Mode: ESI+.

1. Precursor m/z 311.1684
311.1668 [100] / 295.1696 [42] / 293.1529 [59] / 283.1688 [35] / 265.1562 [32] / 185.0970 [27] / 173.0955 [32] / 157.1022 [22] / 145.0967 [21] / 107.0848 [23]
Tentative composition C13H27O8+. May be an in-source fragment. Much of the strong signal is not assigned to this ion. Eluted at 5.8 min.

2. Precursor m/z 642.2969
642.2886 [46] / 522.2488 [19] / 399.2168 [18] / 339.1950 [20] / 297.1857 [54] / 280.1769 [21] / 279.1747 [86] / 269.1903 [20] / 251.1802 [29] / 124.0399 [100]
Tentative composition C34H44NO11+. A better scan would help confirm this. Eluted at 6.2 min.
Ranked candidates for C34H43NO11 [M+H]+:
C=C1C(OC(C)=O)CC(OC(=O)c2cccnc2)C(C)(C)C=CC(C)C(=O)C2(OC(C)=O)CC(C)C(OC(C)=O)C2C1OC(C)=O (17%)
C=C1CC(OC(C)=O)C(OC(=O)c2cccnc2)C(C)(C)C=CC(C)C(=O)C2(OC(C)=O)CC(C)C(OC(C)=O)C2C1OC(C)=O (5%)
other (78%)
Peak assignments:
124.0399 C6H6NO2+
251.1802 C19H23+
269.1903 C19H25O+
279.1747 C20H23O+
297.1857 C20H25O2+
339.1950 C22H27O3+
399.2168 C24H31O5+
522.2488 C30H36NO7+
642.2886 C34H44NO11+ precursor

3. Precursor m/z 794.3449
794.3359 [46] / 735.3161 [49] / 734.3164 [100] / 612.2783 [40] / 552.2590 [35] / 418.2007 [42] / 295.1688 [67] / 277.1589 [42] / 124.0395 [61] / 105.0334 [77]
Tentative composition C42H52NO14+. Eluted at 5.8 min.
Peak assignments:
105.0334 C7H5O+
124.0395 C6H6NO2+
277.1589 C20H21O+
295.1688 C20H23O2+
418.2007 C26H28NO4+
734.3164 C40H48NO12+ loss of C2H4O2
794.3359 C42H52NO14+ precursor

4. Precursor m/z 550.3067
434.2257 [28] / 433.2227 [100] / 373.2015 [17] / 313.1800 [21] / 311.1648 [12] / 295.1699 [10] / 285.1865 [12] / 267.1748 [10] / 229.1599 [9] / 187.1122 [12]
C29H44NO9+; most likely C29H40O9 as [M+NH4]+. No structure assigned. A better scan would help confirm this. Eluted at 6.0 min.
Peak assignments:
187.1122 C13H15O+
229.1599 C16H21O+
267.1748 C19H23O+
285.1865 C19H25O2+
295.1699 C20H23O2+
311.1648 C20H23O3+
313.1800 C20H25O3+
373.2015 C22H29O5+
433.2227 C24H33O7+

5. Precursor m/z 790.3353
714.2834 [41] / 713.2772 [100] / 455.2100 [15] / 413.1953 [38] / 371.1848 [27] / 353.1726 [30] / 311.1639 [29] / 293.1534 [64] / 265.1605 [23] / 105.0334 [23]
Tentatively CC(=O)OCC(=O)OC1C2C(OC(=O)c3ccccc3)C(C)CC2(O)C(OC(C)=O)C2(C)C3C(CC1(OC(C)=O)C2OC(C)=O)C(=O)C(C)(C)C3OC(C)=O or a related isomer (C39H48O16, [M+NH4]+). Eluted at 5.8 min.
Ranked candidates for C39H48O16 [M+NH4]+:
CC(=O)OCC(=O)OC1C2C(OC(=O)c3ccccc3)C(C)CC2(O)C(OC(C)=O)C2(C)C3C(CC1(OC(C)=O)C2OC(C)=O)C(=O)C(C)(C)C3OC(C)=O (23%)
other (77%)
Peak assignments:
105.0334 C7H5O+
265.1605 C19H21O+
293.1534 C20H21O2+
311.1639 C20H23O3+
353.1726 C22H25O4+
371.1848 C22H27O5+
413.1953 C24H29O6+
713.2772 C37H45O14+ loss of C2H7NO2

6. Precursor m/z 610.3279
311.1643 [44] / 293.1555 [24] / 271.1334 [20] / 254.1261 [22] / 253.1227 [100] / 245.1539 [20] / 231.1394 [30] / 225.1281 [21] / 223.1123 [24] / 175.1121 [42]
C31H48NO11+; most likely C31H44O11 as [M+NH4]+. No structure assigned. A better scan would help confirm this. Eluted at 6.1 min.
Peak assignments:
175.1121 C12H15O+
223.1123 C16H15O+
225.1281 C16H17O+
231.1394 C15H19O2+
245.1539 C16H21O2+
253.1227 C17H17O2+
271.1334 C17H19O3+
311.1643 C20H23O3+

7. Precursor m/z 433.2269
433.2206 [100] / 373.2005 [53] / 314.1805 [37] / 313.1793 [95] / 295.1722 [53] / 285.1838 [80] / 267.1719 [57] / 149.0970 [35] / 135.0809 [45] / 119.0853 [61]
Tentative composition C24H33O7+. A better scan would help confirm this. Eluted at 6.0 min.
Peak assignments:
119.0853 C9H11+
135.0809 C9H11O+
149.0970 C10H13O+
267.1719 C19H23O+
285.1838 C19H25O2+
295.1722 C13H27O7+
313.1793 C20H25O3+
373.2005 C22H29O5+ loss of C2H4O2
433.2206 C24H33O7+ precursor

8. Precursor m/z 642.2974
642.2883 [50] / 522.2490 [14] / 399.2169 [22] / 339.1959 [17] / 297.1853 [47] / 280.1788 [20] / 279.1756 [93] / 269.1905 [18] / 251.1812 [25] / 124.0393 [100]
Tentative composition C34H44NO11+. A better scan would help confirm this. Eluted at 6.2 min.
Ranked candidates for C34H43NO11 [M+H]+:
C=C1C(OC(C)=O)CC(OC(=O)c2cccnc2)C(C)(C)C=CC(C)C(=O)C2(OC(C)=O)CC(C)C(OC(C)=O)C2C1OC(C)=O (15%)
C=C1CC(OC(C)=O)C(OC(=O)c2cccnc2)C(C)(C)C=CC(C)C(=O)C2(OC(C)=O)CC(C)C(OC(C)=O)C2C1OC(C)=O (4%)
other (81%)
Peak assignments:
124.0393 C6H6NO2+
251.1812 C19H23+
269.1905 C19H25O+
279.1756 C20H23O+
297.1853 C20H25O2+
339.1959 C22H27O3+
522.2490 C30H36NO7+
642.2883 C34H44NO11+ precursor

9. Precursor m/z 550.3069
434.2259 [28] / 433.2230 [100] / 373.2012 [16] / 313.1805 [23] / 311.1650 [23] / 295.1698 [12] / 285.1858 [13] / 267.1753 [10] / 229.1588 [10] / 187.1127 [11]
C29H44NO9+; most likely C29H40O9 as [M+NH4]+. No structure assigned. Class: Prenol lipids. A better scan would help confirm this. Eluted at 6.0 min.
Peak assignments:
187.1127 C13H15O+
229.1588 C16H21O+
267.1753 C19H23O+
285.1858 C19H25O2+
295.1698 C20H23O2+
311.1650 C20H23O3+
313.1805 C20H25O3+
373.2012 C22H29O5+
433.2230 C24H33O7+

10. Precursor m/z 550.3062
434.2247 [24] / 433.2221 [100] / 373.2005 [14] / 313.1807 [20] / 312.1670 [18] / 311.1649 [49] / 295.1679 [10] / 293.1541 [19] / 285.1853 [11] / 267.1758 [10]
C29H44NO9+; most likely C29H40O9 as [M+NH4]+. No structure assigned. Eluted at 6.2 min.
Peak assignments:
267.1758 C19H23O+
285.1853 C19H25O2+
293.1541 C20H21O2+
295.1679 C20H23O2+
311.1649 C20H23O3+
313.1807 C20H25O3+
373.2005 C22H29O5+
433.2221 C24H33O7+

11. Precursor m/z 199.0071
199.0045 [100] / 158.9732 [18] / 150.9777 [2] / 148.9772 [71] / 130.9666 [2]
Likely inorganic or metal-containing ion. Eluted at 6.1 min.

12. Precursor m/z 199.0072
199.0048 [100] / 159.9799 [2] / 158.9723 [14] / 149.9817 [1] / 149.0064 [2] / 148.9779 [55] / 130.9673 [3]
Likely inorganic or metal-containing ion. Eluted at 6.2 min.

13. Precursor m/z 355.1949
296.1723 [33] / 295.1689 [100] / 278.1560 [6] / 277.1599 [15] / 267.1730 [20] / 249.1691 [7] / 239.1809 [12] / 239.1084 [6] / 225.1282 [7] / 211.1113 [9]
Tentative composition C22H27O4+. Eluted at 5.8 min.
Peak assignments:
211.1113 C15H15O+
225.1282 C16H17O+
239.1084 C16H15O2+
239.1809 C18H23+
267.1730 C19H23O+ loss of C3H4O3
277.1599 C20H21O+ loss of C2H6O3
295.1689 C20H23O2+ loss of C2H4O2

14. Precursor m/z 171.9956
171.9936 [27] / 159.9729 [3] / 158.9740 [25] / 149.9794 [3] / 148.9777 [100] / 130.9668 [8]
Likely inorganic or metal-containing ion. Eluted at 5.8 min.

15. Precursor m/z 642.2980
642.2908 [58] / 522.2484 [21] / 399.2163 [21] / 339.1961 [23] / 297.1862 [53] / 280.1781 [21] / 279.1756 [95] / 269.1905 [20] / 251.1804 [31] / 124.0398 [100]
C34H44NO11+; most likely C34H43NO11 as [M+H]+. No structure assigned. A better scan would help confirm this. Eluted at 6.0 min.
Ranked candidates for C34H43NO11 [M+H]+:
C=C1C(OC(C)=O)CC(OC(=O)c2cccnc2)C(C)(C)C=CC(C)C(=O)C2(OC(C)=O)CC(C)C(OC(C)=O)C2C1OC(C)=O (17%)
C=C1CC(OC(C)=O)C(OC(=O)c2cccnc2)C(C)(C)C=CC(C)C(=O)C2(OC(C)=O)CC(C)C(OC(C)=O)C2C1OC(C)=O (5%)
other (78%)
Peak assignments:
124.0398 C6H6NO2+
251.1804 C19H23+
269.1905 C19H25O+
279.1756 C20H23O+
297.1862 C20H25O2+
339.1961 C22H27O3+
399.2163 C24H31O5+
522.2484 C30H36NO7+
642.2908 C34H44NO11+ precursor

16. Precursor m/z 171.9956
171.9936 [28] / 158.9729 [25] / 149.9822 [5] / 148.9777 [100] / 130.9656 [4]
Likely inorganic or metal-containing ion. Eluted at 6.0 min.

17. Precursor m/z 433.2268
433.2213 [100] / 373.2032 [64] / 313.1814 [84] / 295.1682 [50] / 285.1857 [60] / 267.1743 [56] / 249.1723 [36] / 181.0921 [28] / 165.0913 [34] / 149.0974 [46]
Tentative composition C24H33O7+. A better scan would help confirm this. Eluted at 6.0 min.
Peak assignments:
149.0974 C10H13O+
165.0913 C10H13O2+
267.1743 C19H23O+
285.1857 C19H25O2+
295.1682 C20H23O2+
313.1814 C20H25O3+
373.2032 C22H29O5+ loss of C2H4O2
433.2213 C24H33O7+ precursor

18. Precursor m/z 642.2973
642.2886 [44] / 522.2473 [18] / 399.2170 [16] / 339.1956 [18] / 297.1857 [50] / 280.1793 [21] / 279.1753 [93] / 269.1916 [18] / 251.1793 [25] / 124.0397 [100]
Tentative composition C34H44NO11+. A better scan would help confirm this. Eluted at 6.1 min.
Ranked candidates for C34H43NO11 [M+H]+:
C=C1C(OC(C)=O)CC(OC(=O)c2cccnc2)C(C)(C)C=CC(C)C(=O)C2(OC(C)=O)CC(C)C(OC(C)=O)C2C1OC(C)=O (15%)
C=C1CC(OC(C)=O)C(OC(=O)c2cccnc2)C(C)(C)C=CC(C)C(=O)C2(OC(C)=O)CC(C)C(OC(C)=O)C2C1OC(C)=O (4%)
other (81%)
Peak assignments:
124.0397 C6H6NO2+
251.1793 C19H23+
269.1916 C19H25O+
279.1753 C20H23O+
297.1857 C20H25O2+
339.1956 C22H27O3+
522.2473 C30H36NO7+
642.2886 C34H44NO11+ precursor

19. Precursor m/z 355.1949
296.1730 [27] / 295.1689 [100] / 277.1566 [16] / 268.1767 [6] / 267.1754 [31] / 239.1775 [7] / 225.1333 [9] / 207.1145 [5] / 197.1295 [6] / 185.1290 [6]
C22H27O4+; most likely C22H26O4 as [M+H]+. No structure assigned. Eluted at 5.8 min.
Peak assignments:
207.1145 C16H15+
239.1775 C18H23+
267.1754 C19H23O+ loss of C3H4O3
277.1566 C20H21O+ loss of C2H6O3
295.1689 C20H23O2+ loss of C2H4O2

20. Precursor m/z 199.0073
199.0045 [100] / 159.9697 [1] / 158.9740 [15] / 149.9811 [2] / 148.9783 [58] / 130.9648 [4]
Likely inorganic or metal-containing ion. Eluted at 6.1 min.

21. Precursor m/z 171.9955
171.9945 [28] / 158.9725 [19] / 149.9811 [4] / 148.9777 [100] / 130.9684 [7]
Likely inorganic or metal-containing ion. Eluted at 5.9 min.

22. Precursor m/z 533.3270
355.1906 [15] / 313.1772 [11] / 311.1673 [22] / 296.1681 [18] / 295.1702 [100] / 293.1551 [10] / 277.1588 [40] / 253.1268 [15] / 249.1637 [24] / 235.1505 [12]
Formula candidates: C26H49N2O7S+, score 0.13. Eluted at 6.0 min.

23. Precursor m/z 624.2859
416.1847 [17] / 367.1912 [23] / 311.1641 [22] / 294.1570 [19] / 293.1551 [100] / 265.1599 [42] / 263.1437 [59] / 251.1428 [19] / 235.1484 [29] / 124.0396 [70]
C34H42NO10+; most likely C34H41NO10 as [M+H]+. No structure assigned. A better scan would help confirm this. Eluted at 5.9 min.
Ranked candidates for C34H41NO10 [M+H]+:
C=C(C)C1C=CC(OC(=O)c2cccnc2)C23COC(C)(C(=O)C4(OC(C)=O)CC(C)C(OC(=O)CC)C4C2OC(=O)CC)C13 (7%)
C=C(C)C1C=CC(OC(=O)c2ccccn2)C23COC(C)(C(=O)C4(OC(C)=O)CC(C)C(OC(=O)CC)C4C2OC(=O)CC)C13 (4%)
other (89%)
Peak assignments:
124.0396 C6H6NO2+
235.1484 C18H19+
251.1428 C18H19O+
263.1437 C19H19O+
265.1599 C19H21O+
293.1551 C20H21O2+
311.1641 C20H23O3+
416.1847 C26H26NO4+

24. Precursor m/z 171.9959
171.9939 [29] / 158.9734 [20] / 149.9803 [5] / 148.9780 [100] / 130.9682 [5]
Likely inorganic or metal-containing ion. Eluted at 6.0 min.

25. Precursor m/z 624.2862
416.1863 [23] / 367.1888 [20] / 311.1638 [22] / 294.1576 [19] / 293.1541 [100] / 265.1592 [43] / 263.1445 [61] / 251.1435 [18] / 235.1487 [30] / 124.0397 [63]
C34H42NO10+; most likely C34H41NO10 as [M+H]+. No structure assigned. A better scan would help confirm this. Eluted at 5.9 min.
Ranked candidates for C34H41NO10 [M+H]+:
C=C(C)C1C=CC(OC(=O)c2cccnc2)C23COC(C)(C(=O)C4(OC(C)=O)CC(C)C(OC(=O)CC)C4C2OC(=O)CC)C13 (7%)
C=C(C)C1C=CC(OC(=O)c2ccccn2)C23COC(C)(C(=O)C4(OC(C)=O)CC(C)C(OC(=O)CC)C4C2OC(=O)CC)C13 (4%)
other (89%)
Peak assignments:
124.0397 C6H6NO2+
235.1487 C18H19+
251.1435 C18H19O+
263.1445 C19H19O+
265.1592 C19H21O+
293.1541 C20H21O2+
311.1638 C20H23O3+
367.1888 C23H27O4+

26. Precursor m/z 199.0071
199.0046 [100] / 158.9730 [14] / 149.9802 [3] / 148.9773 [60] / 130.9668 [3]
Likely inorganic or metal-containing ion. Eluted at 6.0 min.

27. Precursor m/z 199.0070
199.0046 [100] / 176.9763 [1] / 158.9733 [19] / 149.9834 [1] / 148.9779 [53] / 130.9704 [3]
Likely inorganic or metal-containing ion. Eluted at 6.1 min.

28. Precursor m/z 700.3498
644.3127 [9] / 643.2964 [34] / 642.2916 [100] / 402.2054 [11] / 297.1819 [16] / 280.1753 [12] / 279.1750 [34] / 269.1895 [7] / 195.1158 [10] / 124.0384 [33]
Formula candidates: C34H54NO14+, score 0.08. Eluted at 6.1 min.

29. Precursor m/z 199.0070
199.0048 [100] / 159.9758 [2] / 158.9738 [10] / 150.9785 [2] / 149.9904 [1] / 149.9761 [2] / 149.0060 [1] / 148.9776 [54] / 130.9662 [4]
Likely inorganic or metal-containing ion. Eluted at 6.1 min.

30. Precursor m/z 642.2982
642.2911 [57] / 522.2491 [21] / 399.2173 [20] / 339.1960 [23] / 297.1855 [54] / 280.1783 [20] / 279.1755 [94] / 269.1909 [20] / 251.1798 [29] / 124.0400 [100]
C34H44NO11+; most likely C34H43NO11 as [M+H]+. No structure assigned. A better scan would help confirm this. Eluted at 5.9 min.
Ranked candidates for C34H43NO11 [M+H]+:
C=C1C(OC(C)=O)CC(OC(=O)c2cccnc2)C(C)(C)C=CC(C)C(=O)C2(OC(C)=O)CC(C)C(OC(C)=O)C2C1OC(C)=O (19%)
C=C1CC(OC(C)=O)C(OC(=O)c2cccnc2)C(C)(C)C=CC(C)C(=O)C2(OC(C)=O)CC(C)C(OC(C)=O)C2C1OC(C)=O (5%)
other (76%)
Peak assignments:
124.0400 C6H6NO2+
251.1798 C19H23+
269.1909 C19H25O+
279.1755 C20H23O+
297.1855 C20H25O2+
339.1960 C22H27O3+
522.2491 C30H36NO7+
642.2911 C34H44NO11+ precursor

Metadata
Acquired on: Maxis II q-TOF
Preparation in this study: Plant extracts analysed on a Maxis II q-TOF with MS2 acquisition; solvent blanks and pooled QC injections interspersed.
Run type: pooled QC
Project: Various plant parts
Repository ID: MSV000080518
